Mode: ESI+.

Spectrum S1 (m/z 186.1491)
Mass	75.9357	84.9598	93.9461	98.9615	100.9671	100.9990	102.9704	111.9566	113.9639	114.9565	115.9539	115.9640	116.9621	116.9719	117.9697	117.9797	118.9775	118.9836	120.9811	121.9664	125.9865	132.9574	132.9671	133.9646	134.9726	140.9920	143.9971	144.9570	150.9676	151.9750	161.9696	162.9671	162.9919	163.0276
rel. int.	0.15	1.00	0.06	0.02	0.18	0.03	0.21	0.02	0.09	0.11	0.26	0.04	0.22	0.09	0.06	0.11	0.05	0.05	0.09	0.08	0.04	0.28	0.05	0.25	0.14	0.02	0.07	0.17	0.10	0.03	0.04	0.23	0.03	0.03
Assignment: Ion formula probably C10H20NO2+. Some main peaks are unassigned, so the spectrum may be mixed.

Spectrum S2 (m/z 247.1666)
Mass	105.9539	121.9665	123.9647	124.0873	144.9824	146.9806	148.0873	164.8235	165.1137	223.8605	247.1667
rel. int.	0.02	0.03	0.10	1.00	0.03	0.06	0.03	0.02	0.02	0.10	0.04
ion	-	-	-	C6H10N3+ loss of C6H9N3	-	-	-	-	-	-	C12H19N6+ precursor
Assignment: Ion formula probably C12H19N6+. This spectrum alone may not be enough to confirm it.

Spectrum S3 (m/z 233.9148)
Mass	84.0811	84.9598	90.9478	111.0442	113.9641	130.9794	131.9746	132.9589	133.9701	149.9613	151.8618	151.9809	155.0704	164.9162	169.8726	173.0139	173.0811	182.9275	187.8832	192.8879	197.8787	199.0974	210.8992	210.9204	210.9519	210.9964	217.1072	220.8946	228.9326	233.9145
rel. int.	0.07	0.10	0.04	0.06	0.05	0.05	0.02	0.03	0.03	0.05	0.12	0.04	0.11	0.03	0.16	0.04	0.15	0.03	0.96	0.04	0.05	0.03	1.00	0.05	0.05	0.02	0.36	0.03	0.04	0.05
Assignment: Unassigned.

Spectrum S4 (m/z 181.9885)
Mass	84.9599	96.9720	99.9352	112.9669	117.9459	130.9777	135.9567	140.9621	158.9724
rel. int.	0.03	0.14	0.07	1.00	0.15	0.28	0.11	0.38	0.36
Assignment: Reads as inorganic or metal-containing ion.

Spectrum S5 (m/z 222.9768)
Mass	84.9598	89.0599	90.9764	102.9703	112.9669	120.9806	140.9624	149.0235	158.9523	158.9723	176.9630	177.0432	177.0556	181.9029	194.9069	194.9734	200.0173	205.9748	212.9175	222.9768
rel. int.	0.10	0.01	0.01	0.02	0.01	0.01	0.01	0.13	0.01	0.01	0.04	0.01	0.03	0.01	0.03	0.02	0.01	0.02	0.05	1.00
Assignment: Reads as inorganic or metal-containing ion.

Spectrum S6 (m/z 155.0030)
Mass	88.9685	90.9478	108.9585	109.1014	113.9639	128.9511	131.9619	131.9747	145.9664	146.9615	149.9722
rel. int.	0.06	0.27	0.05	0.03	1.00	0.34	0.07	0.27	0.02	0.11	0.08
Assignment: Reads as inorganic or metal-containing ion.

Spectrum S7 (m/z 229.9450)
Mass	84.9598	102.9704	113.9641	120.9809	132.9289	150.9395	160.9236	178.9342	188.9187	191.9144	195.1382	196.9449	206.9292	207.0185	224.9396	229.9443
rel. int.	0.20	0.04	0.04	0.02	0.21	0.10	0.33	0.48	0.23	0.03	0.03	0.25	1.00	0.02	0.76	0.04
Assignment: Reads as inorganic or metal-containing ion.

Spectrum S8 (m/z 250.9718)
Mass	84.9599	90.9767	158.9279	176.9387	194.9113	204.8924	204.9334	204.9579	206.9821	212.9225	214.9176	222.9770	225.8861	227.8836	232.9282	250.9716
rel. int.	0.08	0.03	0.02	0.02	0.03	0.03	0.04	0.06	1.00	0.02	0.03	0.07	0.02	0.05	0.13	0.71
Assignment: Reads as inorganic or metal-containing ion.

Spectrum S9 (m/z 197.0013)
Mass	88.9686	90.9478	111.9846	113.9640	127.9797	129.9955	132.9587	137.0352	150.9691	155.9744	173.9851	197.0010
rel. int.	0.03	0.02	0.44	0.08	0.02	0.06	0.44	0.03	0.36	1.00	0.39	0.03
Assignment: Reads as inorganic or metal-containing ion.

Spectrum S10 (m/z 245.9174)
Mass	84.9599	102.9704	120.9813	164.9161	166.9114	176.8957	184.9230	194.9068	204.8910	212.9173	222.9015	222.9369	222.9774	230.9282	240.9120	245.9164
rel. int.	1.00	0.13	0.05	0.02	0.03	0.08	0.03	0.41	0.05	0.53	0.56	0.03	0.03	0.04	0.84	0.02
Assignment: Reads as inorganic or metal-containing ion.

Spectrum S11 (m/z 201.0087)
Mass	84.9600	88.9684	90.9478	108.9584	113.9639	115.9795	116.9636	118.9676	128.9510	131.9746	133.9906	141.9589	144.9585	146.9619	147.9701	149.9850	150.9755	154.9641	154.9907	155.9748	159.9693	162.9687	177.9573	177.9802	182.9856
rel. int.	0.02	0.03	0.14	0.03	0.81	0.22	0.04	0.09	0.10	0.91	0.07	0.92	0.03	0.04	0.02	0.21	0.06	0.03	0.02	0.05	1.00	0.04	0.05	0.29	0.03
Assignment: Reads as inorganic or metal-containing ion.

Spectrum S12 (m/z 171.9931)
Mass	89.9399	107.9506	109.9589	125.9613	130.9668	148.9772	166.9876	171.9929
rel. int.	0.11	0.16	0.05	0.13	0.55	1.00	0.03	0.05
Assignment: Reads as inorganic or metal-containing ion.

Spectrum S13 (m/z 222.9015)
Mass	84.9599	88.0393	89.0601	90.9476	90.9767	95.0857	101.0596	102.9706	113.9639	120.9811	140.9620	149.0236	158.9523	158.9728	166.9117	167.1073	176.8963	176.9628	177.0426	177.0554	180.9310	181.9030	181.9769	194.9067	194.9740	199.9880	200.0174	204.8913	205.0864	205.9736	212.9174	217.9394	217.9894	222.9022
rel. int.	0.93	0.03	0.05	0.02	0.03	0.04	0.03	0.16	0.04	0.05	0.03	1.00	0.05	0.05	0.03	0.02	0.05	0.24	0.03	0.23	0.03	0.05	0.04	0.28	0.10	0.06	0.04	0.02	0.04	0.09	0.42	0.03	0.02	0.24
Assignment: Reads as inorganic or metal-containing ion.

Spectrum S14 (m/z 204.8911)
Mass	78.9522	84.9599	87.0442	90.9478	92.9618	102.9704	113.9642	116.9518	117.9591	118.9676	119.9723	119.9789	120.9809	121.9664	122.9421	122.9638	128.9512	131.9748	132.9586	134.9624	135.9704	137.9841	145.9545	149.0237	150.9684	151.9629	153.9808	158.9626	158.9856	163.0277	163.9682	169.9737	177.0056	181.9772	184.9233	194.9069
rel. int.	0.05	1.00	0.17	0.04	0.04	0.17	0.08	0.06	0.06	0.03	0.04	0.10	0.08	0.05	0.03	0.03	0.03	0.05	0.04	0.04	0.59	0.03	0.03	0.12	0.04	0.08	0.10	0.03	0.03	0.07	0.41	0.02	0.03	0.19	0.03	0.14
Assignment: Reads as inorganic or metal-containing ion.

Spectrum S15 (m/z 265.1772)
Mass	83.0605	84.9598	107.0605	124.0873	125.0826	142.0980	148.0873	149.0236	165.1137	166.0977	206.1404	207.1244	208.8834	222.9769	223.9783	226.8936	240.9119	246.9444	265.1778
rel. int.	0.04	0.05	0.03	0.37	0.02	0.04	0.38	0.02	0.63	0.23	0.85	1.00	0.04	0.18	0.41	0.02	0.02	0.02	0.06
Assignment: No confident match or formula.

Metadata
Instrument: Q Exactive
Run type: blank
Method: positive mode, no metal infusion
Study: 06102022 QE pos-mode
Tags: sponge, metal, halogen
